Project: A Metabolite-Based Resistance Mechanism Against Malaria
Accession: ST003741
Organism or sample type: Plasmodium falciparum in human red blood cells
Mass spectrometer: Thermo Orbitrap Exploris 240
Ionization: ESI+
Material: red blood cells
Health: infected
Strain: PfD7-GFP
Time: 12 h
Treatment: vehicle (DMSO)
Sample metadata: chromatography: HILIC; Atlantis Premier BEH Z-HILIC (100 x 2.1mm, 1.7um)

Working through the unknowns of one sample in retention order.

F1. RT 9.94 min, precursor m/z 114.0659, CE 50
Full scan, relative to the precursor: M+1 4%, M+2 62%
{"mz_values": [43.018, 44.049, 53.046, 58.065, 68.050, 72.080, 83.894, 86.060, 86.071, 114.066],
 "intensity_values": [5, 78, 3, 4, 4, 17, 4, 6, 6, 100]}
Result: [M+H]+ of C4H7N3O, probably Creatinine, CN1CC(=O)NC1=N. Likely class: Carboxylic acids and derivatives. Estimated probability 0.87.
Peaks: 43.018 C2H3O+ loss of C2H5N3; 44.049 C2H6N+ loss of C2H2N2O; 58.065 C3H8N+ loss of CN2O; 86.071 C3H8N3+ loss of CO; 114.066 precursor
Candidates for C4H7N3O [M+H]+, with the chance of each: Creatinine, CN1CC(=O)NC1=N 87%; none of these 13%

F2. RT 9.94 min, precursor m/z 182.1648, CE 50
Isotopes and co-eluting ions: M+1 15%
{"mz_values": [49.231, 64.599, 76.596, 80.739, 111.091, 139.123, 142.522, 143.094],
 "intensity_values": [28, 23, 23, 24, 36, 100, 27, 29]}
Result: Ion C10H20N3+, likely [M+H]+ of C10H19N3; structure open. Much of the strong signal is not assigned to this ion.

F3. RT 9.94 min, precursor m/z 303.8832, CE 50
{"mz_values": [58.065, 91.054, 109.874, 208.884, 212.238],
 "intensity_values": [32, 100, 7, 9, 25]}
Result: By mass alone: 91.054 C7H7+, 58.065 C3H8N+. Often a marker: 91.054 (benzyl or tropylium); isomers are possible. The spectrum may be mixed.

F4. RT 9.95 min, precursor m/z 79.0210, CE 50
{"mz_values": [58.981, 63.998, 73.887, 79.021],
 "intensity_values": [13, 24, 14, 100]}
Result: Tentative composition C2H7OS+.

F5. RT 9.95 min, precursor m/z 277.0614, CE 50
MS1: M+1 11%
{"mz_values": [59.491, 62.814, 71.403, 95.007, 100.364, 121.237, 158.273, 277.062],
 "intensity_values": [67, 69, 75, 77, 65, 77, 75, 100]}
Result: Composition C8H18KN2O4S+; not identified further. Another ion of the same compound would help confirm this. Much of the strong signal is not assigned to this ion.

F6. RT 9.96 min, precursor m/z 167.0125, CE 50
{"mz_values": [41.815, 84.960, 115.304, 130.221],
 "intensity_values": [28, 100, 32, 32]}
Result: Reads as inorganic or metal-containing ion. This scan alone may not settle the call. Estimated probability 0.78. The spectrum may be mixed.

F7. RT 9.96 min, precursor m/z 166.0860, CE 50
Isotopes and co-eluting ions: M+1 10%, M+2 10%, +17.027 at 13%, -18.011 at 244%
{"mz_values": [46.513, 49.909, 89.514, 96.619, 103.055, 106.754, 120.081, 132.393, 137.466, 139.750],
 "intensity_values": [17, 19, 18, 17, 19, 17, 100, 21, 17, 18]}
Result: Ion C9H12NO2+, likely [M+H]+ of C9H11NO2; structure open. Much of the strong signal is not assigned to this ion.

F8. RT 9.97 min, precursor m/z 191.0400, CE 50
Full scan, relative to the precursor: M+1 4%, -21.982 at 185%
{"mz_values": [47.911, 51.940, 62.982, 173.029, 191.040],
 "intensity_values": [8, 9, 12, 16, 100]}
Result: Reads as inorganic or metal-containing ion. Estimated probability 0.65.

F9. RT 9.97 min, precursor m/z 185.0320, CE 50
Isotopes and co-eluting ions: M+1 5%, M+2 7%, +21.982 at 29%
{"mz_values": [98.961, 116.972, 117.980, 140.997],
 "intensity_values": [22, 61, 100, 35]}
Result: Composition C5H10KN2O3+; not identified further. Another ion of the same compound would help confirm this. Much of the strong signal is not assigned to this ion.

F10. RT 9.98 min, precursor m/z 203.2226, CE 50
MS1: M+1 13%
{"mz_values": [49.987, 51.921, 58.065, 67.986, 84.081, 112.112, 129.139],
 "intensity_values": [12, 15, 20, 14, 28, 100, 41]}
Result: Composition C10H27N4+; not identified further. This scan alone may not settle the call. Much of the strong signal is not assigned to this ion.

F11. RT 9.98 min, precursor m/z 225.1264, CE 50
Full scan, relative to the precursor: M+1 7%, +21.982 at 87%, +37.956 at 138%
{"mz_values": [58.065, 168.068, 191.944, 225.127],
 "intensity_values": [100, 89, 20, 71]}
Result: Ion C8H21N2O3S+, likely [M+H]+ of C8H20N2O3S; structure open. Estimated probability 0.72.
Peaks: 58.065 C3H8N+; 168.068 C5H14NO3S+ loss of C3H7N; 225.127 precursor

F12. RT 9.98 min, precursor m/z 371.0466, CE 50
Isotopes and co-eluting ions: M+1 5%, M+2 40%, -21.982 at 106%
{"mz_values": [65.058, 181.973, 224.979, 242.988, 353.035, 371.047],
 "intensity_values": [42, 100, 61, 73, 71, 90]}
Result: Reads as inorganic or metal-containing ion. Estimated probability 0.80.

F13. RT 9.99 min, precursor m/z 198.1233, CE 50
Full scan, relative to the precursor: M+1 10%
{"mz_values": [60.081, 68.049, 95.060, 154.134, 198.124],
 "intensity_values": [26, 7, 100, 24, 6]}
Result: [M+H]+ of C9H15N3O2, probably Hercynine, C[N+](C)(C)C(Cc1cnc[nH]1)C(=O)[O-]. Likely class: Carboxylic acids and derivatives. Estimated probability 0.71.
Peaks: 60.081 C3H10N+ protonated trimethylamine; 68.049 C4H6N+; 95.060 C5H7N2+; 154.134 C8H16N3+ loss of CO2; 198.124 precursor
Candidates for C9H15N3O2 [M+H]+, with the chance of each: Hercynine, C[N+](C)(C)C(Cc1cnc[nH]1)C(=O)[O-] 71%; none of these 29%

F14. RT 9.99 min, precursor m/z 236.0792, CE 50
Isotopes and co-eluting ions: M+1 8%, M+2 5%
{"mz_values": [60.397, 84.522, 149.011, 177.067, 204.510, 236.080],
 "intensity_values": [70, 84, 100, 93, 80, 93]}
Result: Composition C9H15KN3O2+; not identified further. Another ion of the same compound would help confirm this.

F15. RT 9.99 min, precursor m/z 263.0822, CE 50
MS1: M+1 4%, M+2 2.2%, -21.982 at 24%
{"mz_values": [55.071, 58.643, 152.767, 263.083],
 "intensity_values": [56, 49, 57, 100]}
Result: Tentative composition C8H20KN2O3S+. Another ion of the same compound would help confirm this. Much of the strong signal is not assigned to this ion.

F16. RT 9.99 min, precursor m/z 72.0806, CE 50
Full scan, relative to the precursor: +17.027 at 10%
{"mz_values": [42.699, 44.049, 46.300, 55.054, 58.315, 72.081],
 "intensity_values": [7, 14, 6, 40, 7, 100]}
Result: Ion C4H10N+, likely [M+H]+ of C4H9N; structure open. Estimated probability 0.88.
Peaks: 44.049 C2H6N+ loss of C2H4; 55.054 C4H7+ loss of NH3; 72.081 precursor
Candidates, with the chance of each: Pyrrolidine, C1CCNC1 as [M+H]+ 22%; 1-aminobutan-2-ol, CCC(O)CN as [M+H-H2O]+ 3%; none of these 75%

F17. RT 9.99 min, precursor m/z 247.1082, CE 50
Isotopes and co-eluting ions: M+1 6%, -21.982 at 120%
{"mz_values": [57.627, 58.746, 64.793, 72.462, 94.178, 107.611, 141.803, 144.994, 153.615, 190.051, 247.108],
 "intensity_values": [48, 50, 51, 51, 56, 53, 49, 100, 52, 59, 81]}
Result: Composition C8H20N2NaO3S+; not identified further. Another ion of the same compound would help confirm this. Much of the strong signal is not assigned to this ion.

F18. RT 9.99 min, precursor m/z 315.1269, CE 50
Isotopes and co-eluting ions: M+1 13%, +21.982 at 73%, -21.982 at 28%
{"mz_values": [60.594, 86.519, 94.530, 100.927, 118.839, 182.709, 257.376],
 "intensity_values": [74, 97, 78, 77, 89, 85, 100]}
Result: Composition C10H20N4NaO6+; not identified further. Another ion of the same compound would help confirm this. Much of the strong signal is not assigned to this ion.

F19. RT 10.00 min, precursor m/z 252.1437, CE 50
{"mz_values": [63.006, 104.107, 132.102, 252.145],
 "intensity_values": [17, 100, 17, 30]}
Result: Tentative composition C10H22NO6+. This scan alone may not settle the call. Estimated probability 0.77.
Peaks: 104.107 C5H14NO+; 132.102 C6H14NO2+; 252.145 precursor

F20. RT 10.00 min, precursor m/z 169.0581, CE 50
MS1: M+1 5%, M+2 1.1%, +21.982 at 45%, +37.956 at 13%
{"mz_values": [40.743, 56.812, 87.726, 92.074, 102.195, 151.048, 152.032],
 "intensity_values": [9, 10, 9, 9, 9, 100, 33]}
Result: [M+Na]+ of C5H10N2O3; a weak lead is Glutamine, NC(=O)CCC(N)C(=O)O or something close to it. Estimated probability 0.53.
Peaks: 151.048 C5H8N2NaO2+ loss of H2O; 152.032 C5H7NNaO3+ loss of NH3
Candidates for C5H10N2O3 [M+Na]+, with the chance of each: Glutamine, NC(=O)CCC(N)C(=O)O 44%; Isoglutamine, NC(=O)C(N)CCC(=O)O 3%; none of these 53%

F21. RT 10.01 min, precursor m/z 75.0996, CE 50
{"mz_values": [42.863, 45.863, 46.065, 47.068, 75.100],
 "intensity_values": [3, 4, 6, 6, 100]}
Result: Composition C4H12N+; not identified further. The selected precursor is its M+1 isotope peak.

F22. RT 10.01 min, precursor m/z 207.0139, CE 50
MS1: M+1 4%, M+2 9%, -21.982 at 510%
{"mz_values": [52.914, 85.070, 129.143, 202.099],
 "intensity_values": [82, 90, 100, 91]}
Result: Tentative composition C5H9KN2NaO3+. Another ion of the same compound would help confirm this. Much of the strong signal is not assigned to this ion.
